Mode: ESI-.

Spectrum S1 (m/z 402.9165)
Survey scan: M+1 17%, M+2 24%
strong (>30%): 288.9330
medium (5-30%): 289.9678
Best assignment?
Reads as inorganic or metal-containing ion. (p = 0.65). Retention time: 10.2 min. Energy setting: 35.

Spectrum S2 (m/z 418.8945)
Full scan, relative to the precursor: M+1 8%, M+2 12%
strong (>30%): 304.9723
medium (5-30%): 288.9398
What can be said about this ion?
Reads as inorganic or metal-containing ion. A better scan would help confirm this. (p = 0.78). Retention time: 10.0 min. Energy setting: 35.

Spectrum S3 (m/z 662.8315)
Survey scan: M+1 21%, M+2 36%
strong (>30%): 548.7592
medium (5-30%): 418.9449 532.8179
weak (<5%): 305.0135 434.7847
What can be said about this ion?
Reads as inorganic or metal-containing ion. (p = 0.65). Retention time: 10.0 min. Energy setting: 35.

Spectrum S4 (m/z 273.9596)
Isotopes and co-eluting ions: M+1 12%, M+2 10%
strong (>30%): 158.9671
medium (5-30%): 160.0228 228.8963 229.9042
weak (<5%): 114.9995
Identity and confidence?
Reads as inorganic or metal-containing ion. (p = 0.65). Retention time: 10.0 min. Energy setting: 35.

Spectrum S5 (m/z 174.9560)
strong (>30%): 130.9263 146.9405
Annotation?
Reads as inorganic or metal-containing ion. (p = 0.80). Retention time: 10.3 min. Energy setting: 35.

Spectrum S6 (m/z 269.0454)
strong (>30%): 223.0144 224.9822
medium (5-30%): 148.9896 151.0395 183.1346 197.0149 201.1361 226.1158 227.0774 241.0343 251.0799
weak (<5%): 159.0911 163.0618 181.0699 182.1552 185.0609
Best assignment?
Tentative composition C15H9O5-. A better scan would help confirm this. Much of the strong signal is not assigned to this ion. Retention time: 10.3 min. Energy setting: 35.

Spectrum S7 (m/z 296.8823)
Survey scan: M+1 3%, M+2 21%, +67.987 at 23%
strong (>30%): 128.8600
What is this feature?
Reads as inorganic or metal-containing ion. A better scan would help confirm this. (p = 0.78). Retention time: 10.5 min. Energy setting: 35.

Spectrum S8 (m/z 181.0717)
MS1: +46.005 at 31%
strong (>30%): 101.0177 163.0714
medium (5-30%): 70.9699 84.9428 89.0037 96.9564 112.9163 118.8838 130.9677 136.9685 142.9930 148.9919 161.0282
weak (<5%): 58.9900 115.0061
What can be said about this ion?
Tentative composition C6H13O6-. A better scan would help confirm this. Much of the strong signal is not assigned to this ion. Retention time: 10.5 min. Energy setting: 35.

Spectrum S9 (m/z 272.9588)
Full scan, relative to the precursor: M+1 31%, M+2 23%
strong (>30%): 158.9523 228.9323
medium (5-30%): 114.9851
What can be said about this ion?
Reads as inorganic or metal-containing ion. (p = 0.65). Retention time: 10.4 min. Energy setting: 35.

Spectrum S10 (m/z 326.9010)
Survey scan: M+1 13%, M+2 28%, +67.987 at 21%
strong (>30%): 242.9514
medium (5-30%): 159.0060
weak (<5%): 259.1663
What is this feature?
Reads as inorganic or metal-containing ion. (p = 0.65). Retention time: 10.6 min. Energy setting: 35.

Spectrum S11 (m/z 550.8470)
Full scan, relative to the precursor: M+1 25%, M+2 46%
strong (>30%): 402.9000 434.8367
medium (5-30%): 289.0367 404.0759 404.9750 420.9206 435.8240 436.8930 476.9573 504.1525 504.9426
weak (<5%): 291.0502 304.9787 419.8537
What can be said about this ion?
Reads as inorganic or metal-containing ion. (p = 0.65). Retention time: 10.2 min. Energy setting: 35.

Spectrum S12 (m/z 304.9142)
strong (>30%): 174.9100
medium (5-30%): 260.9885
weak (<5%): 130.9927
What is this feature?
Reads as inorganic or metal-containing ion. A better scan would help confirm this. (p = 0.78). Retention time: 9.9 min. Energy setting: 35.

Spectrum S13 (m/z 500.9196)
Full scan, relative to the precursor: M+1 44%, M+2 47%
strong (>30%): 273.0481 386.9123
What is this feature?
Reads as inorganic or metal-containing ion. A better scan would help confirm this. (p = 0.78). Retention time: 10.0 min. Energy setting: 35.

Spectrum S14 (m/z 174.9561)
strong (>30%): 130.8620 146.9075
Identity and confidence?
Reads as inorganic or metal-containing ion. A better scan would help confirm this. (p = 0.78). Retention time: 10.3 min. Energy setting: 35.

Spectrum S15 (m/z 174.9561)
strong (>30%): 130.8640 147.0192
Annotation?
Reads as inorganic or metal-containing ion. A better scan would help confirm this. (p = 0.78). Retention time: 10.4 min. Energy setting: 35.

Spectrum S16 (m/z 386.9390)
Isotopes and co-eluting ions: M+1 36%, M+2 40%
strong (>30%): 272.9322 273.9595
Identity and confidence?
Reads as inorganic or metal-containing ion. (p = 0.65). Retention time: 10.2 min. Energy setting: 35.

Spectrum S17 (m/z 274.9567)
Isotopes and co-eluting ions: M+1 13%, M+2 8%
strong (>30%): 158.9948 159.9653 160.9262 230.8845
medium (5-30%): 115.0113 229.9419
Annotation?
Reads as inorganic or metal-containing ion. A better scan would help confirm this. (p = 0.78). Retention time: 10.0 min. Energy setting: 35.

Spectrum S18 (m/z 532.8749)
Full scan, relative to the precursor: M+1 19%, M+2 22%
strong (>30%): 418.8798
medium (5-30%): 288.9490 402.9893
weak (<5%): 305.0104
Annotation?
Reads as inorganic or metal-containing ion. (p = 0.80). Retention time: 10.0 min. Energy setting: 35.

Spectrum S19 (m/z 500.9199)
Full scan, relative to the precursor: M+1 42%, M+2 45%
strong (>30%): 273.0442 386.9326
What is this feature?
Reads as inorganic or metal-containing ion. A better scan would help confirm this. (p = 0.78). Retention time: 10.0 min. Energy setting: 35.

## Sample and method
Listed for the study as a whole: Petroselinum crispum, blank sample
MS platform: LTQ-FT (Thermo Fisher Scientific)
Sample: organism: Petroselinum crispum; cultivar: Paramount; tissue: shoot
Title: LC-MS analysis of parsley
